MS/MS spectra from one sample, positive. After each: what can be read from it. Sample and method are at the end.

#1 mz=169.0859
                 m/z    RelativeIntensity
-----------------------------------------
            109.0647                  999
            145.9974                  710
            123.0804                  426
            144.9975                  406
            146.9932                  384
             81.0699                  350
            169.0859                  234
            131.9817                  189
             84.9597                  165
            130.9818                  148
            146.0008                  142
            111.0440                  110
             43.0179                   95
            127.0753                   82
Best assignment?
C9H13O3+; most likely C9H12O3 as [M+H]+. No structure assigned. Much of the strong signal is not assigned to this ion. Retention 1.0 min.

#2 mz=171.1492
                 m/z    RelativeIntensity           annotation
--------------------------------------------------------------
            171.1491                  999          precursor
             89.0709                  547 C3H9N2O+ (C6H10 lost)
            140.0706                  523
            144.9974                  327
             46.0651                  277 C2H8N+ (C7H11NO lost)
             72.0444                  264 C3H6NO+ (C6H13N lost)
            111.0804                  256 C7H11O+ (C2H8N2 lost)
             83.0855                  240 C6H11+ (C3H8N2O lost)
            154.0862                  223
            130.9818                  188
            111.0440                  172
            147.9930                  163
            142.9818                  156
             72.0808                  151 C4H10N+ (C5H9NO lost)
Identity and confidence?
Ion formula probably C9H19N2O+. Retention 1.0 min.

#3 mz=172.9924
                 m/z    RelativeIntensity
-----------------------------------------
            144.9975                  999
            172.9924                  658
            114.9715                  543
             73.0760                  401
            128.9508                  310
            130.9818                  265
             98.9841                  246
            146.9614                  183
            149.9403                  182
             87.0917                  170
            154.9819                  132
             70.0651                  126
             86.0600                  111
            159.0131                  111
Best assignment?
Reads as inorganic or metal-containing ion. This scan alone may not settle the call. Retention 1.0 min.

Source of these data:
Source given for the study: environmental samples
Preparation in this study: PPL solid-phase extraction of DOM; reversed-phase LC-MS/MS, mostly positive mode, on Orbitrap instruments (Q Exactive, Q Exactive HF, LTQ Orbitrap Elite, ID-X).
Material: algae extract
Method: laboratory 19
Extract: PPL solid-phase extraction
Project: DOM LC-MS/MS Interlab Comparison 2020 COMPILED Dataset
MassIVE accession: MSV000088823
